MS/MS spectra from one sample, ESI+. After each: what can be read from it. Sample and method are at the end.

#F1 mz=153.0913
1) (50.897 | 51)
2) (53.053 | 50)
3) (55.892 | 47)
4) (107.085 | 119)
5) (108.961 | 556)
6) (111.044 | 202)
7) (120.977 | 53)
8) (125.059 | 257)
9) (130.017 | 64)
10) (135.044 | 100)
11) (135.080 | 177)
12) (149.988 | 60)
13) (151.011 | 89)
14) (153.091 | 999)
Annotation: Ion formula probably C9H13O2+. A better scan would help confirm this. Eluted at 33 s.

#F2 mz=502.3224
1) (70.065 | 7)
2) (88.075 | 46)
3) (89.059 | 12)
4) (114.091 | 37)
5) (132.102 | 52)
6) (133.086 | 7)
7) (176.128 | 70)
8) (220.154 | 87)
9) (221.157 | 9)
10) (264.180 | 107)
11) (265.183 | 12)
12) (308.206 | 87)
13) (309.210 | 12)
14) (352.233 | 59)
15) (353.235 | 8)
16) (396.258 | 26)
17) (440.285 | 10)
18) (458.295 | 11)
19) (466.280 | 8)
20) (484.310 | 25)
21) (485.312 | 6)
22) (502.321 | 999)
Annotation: Ion formula probably C22H48NO11+. Eluted at 37 s.
Possible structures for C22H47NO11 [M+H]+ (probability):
- OCCOCCOCCOCCNCCOCCOCCOCCOCCOCCOCCO: 9%
- OCCOCCOCCOCCOCCNCCOCCOCCOCCOCCOCCO: 7%
- OCCOCCOCCOCCOCCN(CCO)CCOCCOCCOCCOCCO (in silico): 3%
- OCCOCCOCCOCCN(CCOCCOCCO)CCOCCOCCOCCO (in silico): 3%
- something else: 78%
Peaks:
- 502.321: precursor
- 484.310: C22H46NO10+ (loss of H2O)
- 458.295: C20H44NO10+ (loss of C2H4O)
- 440.285: C20H42NO9+ (loss of C2H6O2)
- 396.258: C18H38NO8+ (loss of C4H10O3)
- 352.233: C16H34NO7+ (loss of C6H14O4)
- 308.206: C14H30NO6+ (loss of C8H18O5)
- 264.180: C12H26NO5+
- 220.154: C10H22NO4+
- 176.128: C8H18NO3+
- 133.086: C6H13O3+
- 132.102: C6H14NO2+
- 114.091: C6H12NO+
- 89.059: C4H9O2+
- 88.075: C4H10NO+
- 70.065: C4H8N+

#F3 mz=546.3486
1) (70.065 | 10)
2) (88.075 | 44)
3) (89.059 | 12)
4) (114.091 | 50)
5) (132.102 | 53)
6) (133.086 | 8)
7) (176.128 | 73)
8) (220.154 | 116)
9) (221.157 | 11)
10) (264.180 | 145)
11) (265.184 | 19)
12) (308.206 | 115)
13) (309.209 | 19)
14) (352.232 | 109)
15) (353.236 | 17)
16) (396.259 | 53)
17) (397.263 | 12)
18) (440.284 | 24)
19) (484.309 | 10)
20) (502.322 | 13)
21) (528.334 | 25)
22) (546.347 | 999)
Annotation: C24H52NO12+; most likely C24H51NO12 as [M+H]+. No structure assigned. Eluted at 37 s.
Possible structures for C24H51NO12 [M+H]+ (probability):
- OCCOCCOCCOCCOCCOCCNCCOCCOCCOCCOCCOCCO: 10%
- OCCOCCOCCOCCNCCOCCOCCOCCOCCOCCOCCOCCO: 8%
- OCCOCCOCCOCCOCCNCCOCCOCCOCCOCCOCCOCCO: 5%
- something else: 77%
Peaks:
- 546.347: precursor
- 502.322: C22H48NO11+ (loss of C2H4O)
- 484.309: C22H46NO10+ (loss of C2H6O2)
- 440.284: C20H42NO9+ (loss of C4H10O3)
- 396.259: C18H38NO8+ (loss of C6H14O4)
- 352.232: C16H34NO7+ (loss of C8H18O5)
- 308.206: C14H30NO6+
- 264.180: C12H26NO5+
- 220.154: C10H22NO4+
- 176.128: C8H18NO3+
- 133.086: C6H13O3+
- 132.102: C6H14NO2+
- 114.091: C6H12NO+
- 89.059: C4H9O2+
- 88.075: C4H10NO+
- 70.065: C4H8N+

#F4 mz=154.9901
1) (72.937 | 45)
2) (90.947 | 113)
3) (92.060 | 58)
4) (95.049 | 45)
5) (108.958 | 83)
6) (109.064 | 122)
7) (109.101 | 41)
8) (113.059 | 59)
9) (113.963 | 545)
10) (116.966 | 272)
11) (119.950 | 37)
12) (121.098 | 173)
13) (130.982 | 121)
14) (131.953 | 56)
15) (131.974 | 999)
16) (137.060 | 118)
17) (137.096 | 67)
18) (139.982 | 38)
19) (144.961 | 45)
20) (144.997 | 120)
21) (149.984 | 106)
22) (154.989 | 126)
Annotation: Likely inorganic or metal-containing ion. Eluted at 45 s.

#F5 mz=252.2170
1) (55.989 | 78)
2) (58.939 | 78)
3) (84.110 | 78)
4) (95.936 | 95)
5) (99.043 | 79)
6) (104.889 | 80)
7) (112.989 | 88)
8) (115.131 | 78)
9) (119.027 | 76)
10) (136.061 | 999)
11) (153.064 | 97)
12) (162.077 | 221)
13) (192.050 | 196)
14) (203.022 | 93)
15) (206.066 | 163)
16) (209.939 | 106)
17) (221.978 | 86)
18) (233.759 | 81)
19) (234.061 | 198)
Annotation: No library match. No formula scored well. Eluted at 50 s.

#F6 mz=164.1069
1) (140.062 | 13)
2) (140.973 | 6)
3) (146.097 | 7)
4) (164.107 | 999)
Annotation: Composition C10H14NO+; not identified further. A better scan would help confirm this. Eluted at 57 s.

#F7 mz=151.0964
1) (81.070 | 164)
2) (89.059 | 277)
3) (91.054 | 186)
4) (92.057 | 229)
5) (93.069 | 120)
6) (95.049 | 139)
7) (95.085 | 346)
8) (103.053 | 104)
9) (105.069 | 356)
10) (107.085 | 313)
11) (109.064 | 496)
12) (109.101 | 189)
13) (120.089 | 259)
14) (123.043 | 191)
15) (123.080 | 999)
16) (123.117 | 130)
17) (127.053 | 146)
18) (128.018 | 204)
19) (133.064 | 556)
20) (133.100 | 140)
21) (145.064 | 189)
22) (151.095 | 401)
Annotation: Composition C6H15O4+; not identified further. A better scan would help confirm this. Eluted at 60 s.

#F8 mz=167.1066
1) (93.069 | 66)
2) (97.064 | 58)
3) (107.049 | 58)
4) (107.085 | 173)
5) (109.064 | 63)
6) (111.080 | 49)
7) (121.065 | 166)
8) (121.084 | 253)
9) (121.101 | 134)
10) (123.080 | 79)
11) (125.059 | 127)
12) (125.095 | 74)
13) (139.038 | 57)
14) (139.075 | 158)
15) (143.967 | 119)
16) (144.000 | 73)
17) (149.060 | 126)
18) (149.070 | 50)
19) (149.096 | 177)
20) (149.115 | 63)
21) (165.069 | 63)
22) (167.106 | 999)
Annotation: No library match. No formula scored well. Neutral losses: H2O to 149.096, C2H4 to 139.075, C2H6O to 121.065, C2H4O2 to 107.085. By mass alone: 149.096 C10H13O+, 139.075 C8H11O2+, 125.059 C7H9O2+, 123.080 C8H11O+, 121.101 C9H13+, 121.065 C8H9O+, 111.080 C7H11O+, 109.064 C7H9O+, 107.085 C8H11+, 107.049 C7H7O+, 97.064 C6H9O+, 93.069 C7H9+. Eluted at 65 s.

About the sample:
Source given for the study: environmental samples
Acquired on: LTQ Orbitrap Elite
Material: sea spray aerosol on filter
Project: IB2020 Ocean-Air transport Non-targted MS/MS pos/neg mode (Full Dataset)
